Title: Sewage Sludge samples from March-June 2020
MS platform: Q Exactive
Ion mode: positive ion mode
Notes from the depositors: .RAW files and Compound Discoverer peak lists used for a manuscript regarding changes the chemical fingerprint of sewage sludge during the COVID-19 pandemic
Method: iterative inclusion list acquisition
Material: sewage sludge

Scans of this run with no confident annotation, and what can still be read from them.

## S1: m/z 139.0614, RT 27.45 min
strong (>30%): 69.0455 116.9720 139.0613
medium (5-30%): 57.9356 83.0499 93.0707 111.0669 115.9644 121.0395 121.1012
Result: Small ions: 111.0669 C4H7N4+. No formula scored well. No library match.

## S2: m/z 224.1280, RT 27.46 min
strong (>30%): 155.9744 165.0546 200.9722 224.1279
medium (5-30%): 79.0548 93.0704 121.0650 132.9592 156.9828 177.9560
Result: Ion formula probably C12H18NO3+.

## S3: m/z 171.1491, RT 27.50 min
strong (>30%): 72.0452 [C3H6NO+ (loss of C6H13N)] 89.0714 [C3H9N2O+ (loss of C6H10)] 171.1490 [C9H19N2O+ precursor]
medium (5-30%): 55.0553 [C4H7+] 69.0706 [C5H9+] 83.0862 [C6H11+ (loss of C3H8N2O)] 92.0109 95.0862 [C7H11+ (loss of C2H8N2O)] 135.1165
Result: Tentatively 3-Cyclohexyl-1,1-dimethylurea, CN(C)C(=O)NC1CCCCC1 (C9H18N2O, [M+H]+). (p = 0.60).
Structure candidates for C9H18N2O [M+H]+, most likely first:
60% 3-Cyclohexyl-1,1-dimethylurea, CN(C)C(=O)NC1CCCCC1
40% none of these

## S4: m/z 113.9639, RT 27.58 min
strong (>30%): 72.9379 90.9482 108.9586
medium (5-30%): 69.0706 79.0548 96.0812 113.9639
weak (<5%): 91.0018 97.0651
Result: Probably not a sample metabolite as such: iron adduct ion, FeC2H4NO+. (p = 0.97)

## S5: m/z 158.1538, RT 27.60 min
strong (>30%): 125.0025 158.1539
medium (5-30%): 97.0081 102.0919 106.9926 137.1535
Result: C9H20NO+; most likely C9H19NO as [M+H]+. No structure assigned.

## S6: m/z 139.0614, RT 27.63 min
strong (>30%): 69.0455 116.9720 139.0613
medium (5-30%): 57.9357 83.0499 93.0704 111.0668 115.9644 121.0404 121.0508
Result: Neutral losses: H2O to 121.0508, CO to 111.0668. Small ions: 121.0508 C5H5N4+, 111.0668 C4H7N4+, 93.0704 C7H9+. No formula scored well. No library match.

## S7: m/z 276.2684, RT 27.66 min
strong (>30%): 91.0548 [C7H7+] 276.2683 [C19H34N+ precursor]
medium (5-30%): 58.0660 [C3H8N+] 184.2056 [C12H26N+ (loss of C7H8)]
weak (<5%): 208.9780
Result: [M]+ of C19H34N; probably Benzyl-dimethyl-decylammonium, CCCCCCCCCC[N+](C)(C)Cc1ccccc1 or a near isomer. (p = 0.76).
Structure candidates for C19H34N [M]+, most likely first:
76% Benzyl-dimethyl-decylammonium, CCCCCCCCCC[N+](C)(C)Cc1ccccc1
24% none of these

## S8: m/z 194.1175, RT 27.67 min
strong (>30%): 135.0438 [C8H7O2+ (loss of C3H9N)] 194.1173 [C11H16NO2+ precursor]
medium (5-30%): 58.0660 [C3H8N+] 80.1140 133.9264 149.0598 [C9H9O2+ (loss of C2H7N)] 167.9680 170.9140 188.9244
Result: Tentatively (4-carboxyphenyl)methyl-trimethylazanium, C[N+](C)(C)Cc1ccc(C(=O)O)cc1 (C11H16NO2, [M]+). (p = 0.64).
Structure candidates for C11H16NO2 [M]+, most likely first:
64% (4-carboxyphenyl)methyl-trimethylazanium, C[N+](C)(C)Cc1ccc(C(=O)O)cc1
3% (3-carboxyphenyl)methyl-trimethylazanium, C[N+](C)(C)Cc1cccc(C(=O)O)c1
33% none of these

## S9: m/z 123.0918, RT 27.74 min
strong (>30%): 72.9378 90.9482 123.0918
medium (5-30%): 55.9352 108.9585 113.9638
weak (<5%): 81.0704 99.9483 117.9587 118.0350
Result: Reads as inorganic or metal-containing ion. A better scan would help confirm this. (p = 0.78)

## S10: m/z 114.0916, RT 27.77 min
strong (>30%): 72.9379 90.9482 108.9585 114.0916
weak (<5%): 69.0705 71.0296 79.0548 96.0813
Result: Ion formula probably C6H12NO+. Much of the strong signal is not assigned to this ion.

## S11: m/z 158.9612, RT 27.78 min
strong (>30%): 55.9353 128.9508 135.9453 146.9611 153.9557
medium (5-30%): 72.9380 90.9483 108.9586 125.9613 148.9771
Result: Reads as inorganic or metal-containing ion. (p = 0.80)

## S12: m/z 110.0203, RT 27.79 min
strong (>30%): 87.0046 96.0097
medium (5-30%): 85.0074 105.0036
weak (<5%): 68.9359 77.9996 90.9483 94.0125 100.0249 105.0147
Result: Probably not a sample metabolite as such: magnesium adduct ion, MgC2H4N3O+. (p = 0.92)

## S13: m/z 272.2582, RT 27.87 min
strong (>30%): 272.2581 [C16H34NO2+ precursor]
medium (5-30%): 58.0660 [C3H8N+] 104.0709 [C4H10NO2+]
weak (<5%): 86.0056
Result: C16H34NO2+; most likely C16H33NO2 as [M+H]+. No structure assigned. (p = 0.81).
Structure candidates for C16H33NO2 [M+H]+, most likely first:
12% dodecyl 2-(dimethylamino)acetate, CCCCCCCCCCCCOC(=O)CN(C)C
8% 2-(Dodecyldimethylammonio)acetate, CCCCCCCCCCCC[N+](C)(C)CC(=O)[O-]
5% dodecyl 2-amino-2-methylpropanoate, CCCCCCCCCCCCOC(=O)C(C)(C)N
75% none of these

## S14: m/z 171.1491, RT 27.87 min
strong (>30%): 72.0451 [C3H6NO+ (loss of C6H13N)] 89.0714 [C3H9N2O+ (loss of C6H10)] 171.1490 [C9H19N2O+ precursor]
medium (5-30%): 55.0552 [C4H7+] 69.0707 [C5H9+] 81.0703 [C6H9+ (loss of C3H10N2O)] 83.0861 [C6H11+ (loss of C3H8N2O)] 93.0705 [C7H9+ (loss of C2H10N2O)] 97.1017 [C7H13+ (loss of C2H6N2O)] 153.1277
Result: Tentatively 3-Cyclohexyl-1,1-dimethylurea, CN(C)C(=O)NC1CCCCC1 (C9H18N2O, [M+H]+). (p = 0.61).
Structure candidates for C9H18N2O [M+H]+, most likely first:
61% 3-Cyclohexyl-1,1-dimethylurea, CN(C)C(=O)NC1CCCCC1
39% none of these

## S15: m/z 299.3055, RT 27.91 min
strong (>30%): 268.2633 [C17H34NO+ (loss of CH5N)] 299.3058 [C18H39N2O+ precursor]
medium (5-30%): 57.0709 [C4H9+] 71.0865 [C5H11+] 85.1019 [C6H13+] 95.0860 [C7H11+] 97.1017 [C7H13+] 282.2794 [C18H36NO+ (loss of NH3)]
weak (<5%): 72.0816 [C4H10N+] 149.0017
Result: [M+H]+ of C18H38N2O; a weak lead is N-[3-(methylamino)propyl]tetradecanamide, CCCCCCCCCCCCCC(=O)NCCCNC or something close to it. (p = 0.65).
Structure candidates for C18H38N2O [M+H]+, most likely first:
65% N-[3-(methylamino)propyl]tetradecanamide, CCCCCCCCCCCCCC(=O)NCCCNC
35% none of these

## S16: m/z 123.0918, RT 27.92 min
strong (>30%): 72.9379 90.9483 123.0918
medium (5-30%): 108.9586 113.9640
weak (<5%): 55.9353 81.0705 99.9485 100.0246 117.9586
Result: Reads as inorganic or metal-containing ion. A better scan would help confirm this. (p = 0.78)

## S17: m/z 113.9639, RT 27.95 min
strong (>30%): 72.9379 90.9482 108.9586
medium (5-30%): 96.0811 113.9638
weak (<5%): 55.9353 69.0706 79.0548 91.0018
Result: Probably not a sample metabolite as such: iron adduct ion, FeC2H4NO+. (p = 0.97)

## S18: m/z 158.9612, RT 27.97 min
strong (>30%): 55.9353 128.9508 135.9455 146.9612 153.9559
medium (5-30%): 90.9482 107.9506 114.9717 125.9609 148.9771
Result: Reads as inorganic or metal-containing ion. (p = 0.80)

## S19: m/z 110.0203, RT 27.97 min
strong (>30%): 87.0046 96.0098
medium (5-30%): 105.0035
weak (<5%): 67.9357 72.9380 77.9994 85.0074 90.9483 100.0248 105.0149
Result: Probably not a sample metabolite as such: magnesium adduct ion, MgC2H4N3O+. (p = 0.92)

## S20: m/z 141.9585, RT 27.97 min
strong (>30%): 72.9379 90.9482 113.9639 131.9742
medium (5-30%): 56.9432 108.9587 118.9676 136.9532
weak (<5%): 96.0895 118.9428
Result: Reads as inorganic or metal-containing ion. (p = 0.80)

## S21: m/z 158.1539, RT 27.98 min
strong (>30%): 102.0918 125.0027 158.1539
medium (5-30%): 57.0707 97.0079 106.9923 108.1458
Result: C9H20NO+; most likely C9H19NO as [M+H]+. No structure assigned.

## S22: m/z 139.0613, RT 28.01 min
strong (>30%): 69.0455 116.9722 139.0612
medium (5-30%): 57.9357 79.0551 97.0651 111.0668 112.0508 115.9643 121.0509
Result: Neutral losses: H2O to 121.0509, CO to 111.0668. Small ions: 121.0509 C5H5N4+, 112.0508 C4H6N3O+, 111.0668 C4H7N4+, 97.0651 C6H9O+. No formula scored well. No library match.

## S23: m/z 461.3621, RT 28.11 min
strong (>30%): 57.0708 [C4H9+] 71.0863 [C5H11+] 85.1019 [C6H13+] 149.0233 [C8H5O3+]
medium (5-30%): 53.9786 82.9464 99.1175 [C7H15+] 121.0923 134.1391
Result: [M+H]+ of C29H48O4; a weak lead is CC(C)CCCCCCCCOC(=O)c1ccccc1C(=O)OCCCCCCCC(C)C or something close to it. (p = 0.51).
Structure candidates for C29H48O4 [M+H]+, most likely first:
16% CC(C)CCCCCCCCOC(=O)c1ccccc1C(=O)OCCCCCCCC(C)C
8% 1-O-decyl 2-O-undecyl benzene-1,2-dicarboxylate, CCCCCCCCCCCOC(=O)c1ccccc1C(=O)OCCCCCCCCCC
5% CC(C)CCCCCCCCCCOC(=O)c1ccccc1C(=O)OCCCCCC(C)C
4% 1-O-decyl 2-O-(9-methyldecyl) benzene-1,2-dicarboxylate, CCCCCCCCCCOC(=O)c1ccccc1C(=O)OCCCCCCCCC(C)C
3% 2-O-(8-methylnonyl) 1-O-undecyl benzene-1,2-dicarboxylate, CCCCCCCCCCCOC(=O)c1ccccc1C(=O)OCCCCCCCC(C)C
64% none of these

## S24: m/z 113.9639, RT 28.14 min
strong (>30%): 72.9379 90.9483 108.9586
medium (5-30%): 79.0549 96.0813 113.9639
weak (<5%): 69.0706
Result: Probably not a sample metabolite as such: iron adduct ion, FeC2H4NO+. (p = 0.97)

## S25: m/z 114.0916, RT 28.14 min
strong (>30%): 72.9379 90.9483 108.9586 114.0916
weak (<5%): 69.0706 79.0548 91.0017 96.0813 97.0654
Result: Ion formula probably C6H12NO+. Much of the strong signal is not assigned to this ion.

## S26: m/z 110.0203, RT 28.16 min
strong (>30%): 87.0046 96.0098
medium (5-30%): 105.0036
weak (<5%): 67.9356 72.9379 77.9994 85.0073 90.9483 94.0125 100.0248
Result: Probably not a sample metabolite as such: magnesium adduct ion, MgC2H4N3O+. (p = 0.92)

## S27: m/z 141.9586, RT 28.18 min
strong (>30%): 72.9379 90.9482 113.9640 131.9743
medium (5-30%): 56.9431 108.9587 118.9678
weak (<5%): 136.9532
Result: Reads as inorganic or metal-containing ion. (p = 0.80)

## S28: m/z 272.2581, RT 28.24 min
strong (>30%): 272.2580 [C16H34NO2+ precursor]
medium (5-30%): 57.0708 [C4H9+] 58.0660 [C3H8N+] 104.0710 [C4H10NO2+]
weak (<5%): 71.0863 [C5H11+] 85.1018 [C6H13+] 102.0554
Result: [M+H]+ of C16H33NO2; probably 2-(Dodecyldimethylammonio)acetate, CCCCCCCCCCCC[N+](C)(C)CC(=O)[O-] or a near isomer. Likely class: Carboxylic acids and derivatives. (p = 0.82).
Structure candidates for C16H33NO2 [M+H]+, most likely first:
82% 2-(Dodecyldimethylammonio)acetate, CCCCCCCCCCCC[N+](C)(C)CC(=O)[O-]
18% none of these

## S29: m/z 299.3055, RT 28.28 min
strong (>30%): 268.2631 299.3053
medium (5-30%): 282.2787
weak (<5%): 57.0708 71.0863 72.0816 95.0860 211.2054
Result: Composition C18H39N2O+; not identified further.

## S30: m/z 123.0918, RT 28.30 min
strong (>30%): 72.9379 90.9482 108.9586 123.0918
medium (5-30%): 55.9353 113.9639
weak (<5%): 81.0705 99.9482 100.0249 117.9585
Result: Ion formula probably C7H11N2+. This spectrum alone may not be enough to confirm it. Much of the strong signal is not assigned to this ion.
